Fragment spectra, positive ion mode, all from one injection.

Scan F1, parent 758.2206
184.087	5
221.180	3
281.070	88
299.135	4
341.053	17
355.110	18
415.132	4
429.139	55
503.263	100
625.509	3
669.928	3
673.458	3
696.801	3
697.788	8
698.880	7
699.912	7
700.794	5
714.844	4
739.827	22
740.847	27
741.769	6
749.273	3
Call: Reads as siloxane background ion. This scan alone may not settle the call. Retention 84.0 min.

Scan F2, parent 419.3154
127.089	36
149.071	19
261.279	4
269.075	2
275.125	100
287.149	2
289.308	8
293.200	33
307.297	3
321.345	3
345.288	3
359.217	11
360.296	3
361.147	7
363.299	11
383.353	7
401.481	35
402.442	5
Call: Ion formula probably C26H43O4+. This scan alone may not settle the call. Some main peaks are unassigned, so the spectrum may be mixed. Retention 83.5 min.

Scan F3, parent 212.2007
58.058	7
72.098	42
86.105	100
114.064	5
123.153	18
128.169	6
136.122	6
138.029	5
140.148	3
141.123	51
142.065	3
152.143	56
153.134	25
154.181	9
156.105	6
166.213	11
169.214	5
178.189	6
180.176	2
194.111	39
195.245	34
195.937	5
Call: Ion formula probably C13H26NO+. This scan alone may not settle the call. Some main peaks are unassigned, so the spectrum may be mixed. Retention 84.4 min.

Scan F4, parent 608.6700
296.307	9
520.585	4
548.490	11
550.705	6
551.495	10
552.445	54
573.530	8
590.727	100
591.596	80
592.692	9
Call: Reads as inorganic or metal-containing ion. This scan alone may not settle the call. Retention 83.5 min.

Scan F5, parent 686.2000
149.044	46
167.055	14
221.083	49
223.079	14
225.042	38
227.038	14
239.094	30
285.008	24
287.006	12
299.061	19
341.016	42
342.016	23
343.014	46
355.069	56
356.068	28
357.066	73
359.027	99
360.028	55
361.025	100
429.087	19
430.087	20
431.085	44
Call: Reads as siloxane background ion. Retention 84.0 min.

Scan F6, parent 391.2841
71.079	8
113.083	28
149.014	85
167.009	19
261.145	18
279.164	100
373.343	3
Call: C24H39O4+; most likely C24H38O4 as [M+H]+. No structure assigned. Some main peaks are unassigned, so the spectrum may be mixed. Retention 83.4 min.

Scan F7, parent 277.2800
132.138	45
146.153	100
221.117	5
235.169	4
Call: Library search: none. Formula: undetermined. Retention 83.9 min.

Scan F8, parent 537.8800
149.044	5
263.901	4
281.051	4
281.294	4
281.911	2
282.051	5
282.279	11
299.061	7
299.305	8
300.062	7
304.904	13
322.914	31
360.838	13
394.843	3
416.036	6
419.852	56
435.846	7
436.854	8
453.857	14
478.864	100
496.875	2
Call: Reads as inorganic or metal-containing ion. Retention 83.8 min.

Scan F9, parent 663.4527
439.202	13	C26H32O4P+
495.264	100	C30H40O4P+
551.327	75	C34H48O4P+
607.389	21	C38H56O4P+ loss of C4H8
663.456	2	C42H64O4P+ precursor
Call: Likely Tris(2,4-di-tert-butylphenyl)phosphate, CC(C)(C)c1ccc(OP(=O)(Oc2ccc(C(C)(C)C)cc2C(C)(C)C)Oc2ccc(C(C)(C)C)cc2C(C)(C)C)c(C(C)(C)C)c1 or a close isomer (C42H63O4P, [M+H]+). Class: Organic phosphoric acids and derivatives. Retention 84.1 min.
Possible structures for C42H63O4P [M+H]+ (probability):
  Tris(2,4-di-tert-butylphenyl)phosphate, CC(C)(C)c1ccc(OP(=O)(Oc2ccc(C(C)(C)C)cc2C(C)(C)C)Oc2ccc(C(C)(C)C)cc2C(C)(C)C)c(C(C)(C)C)c1, p=0.49
  tris(3,5-ditert-butylphenyl) phosphate, CC(C)(C)c1cc(OP(=O)(Oc2cc(C(C)(C)C)cc(C(C)(C)C)c2)Oc2cc(C(C)(C)C)cc(C(C)(C)C)c2)cc(C(C)(C)C)c1, p=0.04
  other, p=0.47

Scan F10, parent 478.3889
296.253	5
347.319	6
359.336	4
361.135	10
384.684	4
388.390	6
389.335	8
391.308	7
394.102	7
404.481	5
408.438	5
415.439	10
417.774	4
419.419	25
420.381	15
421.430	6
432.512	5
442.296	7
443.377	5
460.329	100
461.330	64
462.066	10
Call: Ion formula probably C29H52NO4+. This ion alone may not settle the call. Some main peaks are unassigned, so the spectrum may be mixed. Retention 83.6 min.

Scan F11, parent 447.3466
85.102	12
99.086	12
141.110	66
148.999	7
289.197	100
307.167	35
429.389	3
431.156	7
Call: Ion formula probably C28H47O4+. This scan alone may not settle the call. Some main peaks are unassigned, so the spectrum may be mixed. Retention 83.6 min.

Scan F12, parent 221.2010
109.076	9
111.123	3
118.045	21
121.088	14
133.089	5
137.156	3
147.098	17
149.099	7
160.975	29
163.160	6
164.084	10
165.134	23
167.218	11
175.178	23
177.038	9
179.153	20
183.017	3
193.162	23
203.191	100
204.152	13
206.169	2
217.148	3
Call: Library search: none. Formula: undetermined. Mass differences fit H2O to 203.191. Small ions: 109.076 C6H9N2+. Retention 84.2 min.

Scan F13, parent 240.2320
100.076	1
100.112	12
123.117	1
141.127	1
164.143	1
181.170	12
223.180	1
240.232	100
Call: Ion formula probably C15H30NO+. Retention 84.2 min.

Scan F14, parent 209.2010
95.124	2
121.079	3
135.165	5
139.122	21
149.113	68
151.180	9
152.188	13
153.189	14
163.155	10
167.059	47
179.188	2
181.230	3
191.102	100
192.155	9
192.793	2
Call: The ion is C13H25N2+. This scan alone may not settle the call. Some main peaks are unassigned, so the spectrum may be mixed. Retention 84.2 min.

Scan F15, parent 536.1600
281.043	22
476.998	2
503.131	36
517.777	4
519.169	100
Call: Reads as siloxane background ion. This scan alone may not settle the call. Retention 83.3 min.

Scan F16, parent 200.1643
97.076	4
98.096	14	C6H12N+
99.080	4
116.107	84	C6H14NO+ loss of C5H8O
139.123	40
140.106	11	C8H14NO+ loss of C3H8O
140.126	24
158.117	100	C8H16NO2+ loss of C3H6
158.152	2
200.164	41	C11H22NO2+ precursor
Call: C11H22NO2+; most likely C11H21NO2 as [M+H]+. No structure assigned. Retention 84.0 min.

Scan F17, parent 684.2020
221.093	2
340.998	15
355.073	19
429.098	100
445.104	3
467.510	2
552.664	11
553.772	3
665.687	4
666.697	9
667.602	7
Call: Reads as siloxane background ion. This scan alone may not settle the call. Retention 83.6 min.

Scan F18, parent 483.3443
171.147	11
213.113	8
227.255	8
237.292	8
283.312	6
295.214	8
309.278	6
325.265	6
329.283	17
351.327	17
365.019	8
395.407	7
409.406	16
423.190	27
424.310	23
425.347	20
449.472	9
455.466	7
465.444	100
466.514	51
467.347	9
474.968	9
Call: Ion formula probably C29H48NaO4+. This ion alone may not settle the call. Retention 84.2 min.

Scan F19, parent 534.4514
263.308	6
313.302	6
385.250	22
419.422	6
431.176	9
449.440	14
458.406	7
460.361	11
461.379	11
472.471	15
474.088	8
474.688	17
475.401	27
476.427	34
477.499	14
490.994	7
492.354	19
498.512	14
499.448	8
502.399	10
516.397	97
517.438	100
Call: Ion formula probably C33H60NO4+. This scan alone may not settle the call. Retention 84.4 min.

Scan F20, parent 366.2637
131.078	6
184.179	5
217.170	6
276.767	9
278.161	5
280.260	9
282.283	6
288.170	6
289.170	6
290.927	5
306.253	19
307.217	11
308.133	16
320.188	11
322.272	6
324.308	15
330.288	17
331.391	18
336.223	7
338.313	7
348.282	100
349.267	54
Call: Ion formula probably C21H36NO4+. Some main peaks are unassigned, so the spectrum may be mixed. Retention 83.7 min.

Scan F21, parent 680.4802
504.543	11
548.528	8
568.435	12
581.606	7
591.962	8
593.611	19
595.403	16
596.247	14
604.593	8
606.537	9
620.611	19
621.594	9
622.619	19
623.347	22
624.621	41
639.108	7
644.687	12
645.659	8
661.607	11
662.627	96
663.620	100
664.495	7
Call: Ion formula probably C42H67NO4P+. This ion alone may not settle the call. Some main peaks are unassigned, so the spectrum may be mixed. Retention 84.3 min.

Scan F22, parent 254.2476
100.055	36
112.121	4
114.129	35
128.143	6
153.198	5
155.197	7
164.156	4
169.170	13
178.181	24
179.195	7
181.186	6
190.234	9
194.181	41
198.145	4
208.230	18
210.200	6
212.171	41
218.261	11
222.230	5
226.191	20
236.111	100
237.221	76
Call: Ion formula probably C16H32NO+. Some main peaks are unassigned, so the spectrum may be mixed. Retention 83.9 min.

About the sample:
Source: Homo sapiens
Acquired on: LTQ Orbitrap Velos
Treatment: icMERS-CoV infection
Material: primary lung fibroblasts
Time: 36 h
Method: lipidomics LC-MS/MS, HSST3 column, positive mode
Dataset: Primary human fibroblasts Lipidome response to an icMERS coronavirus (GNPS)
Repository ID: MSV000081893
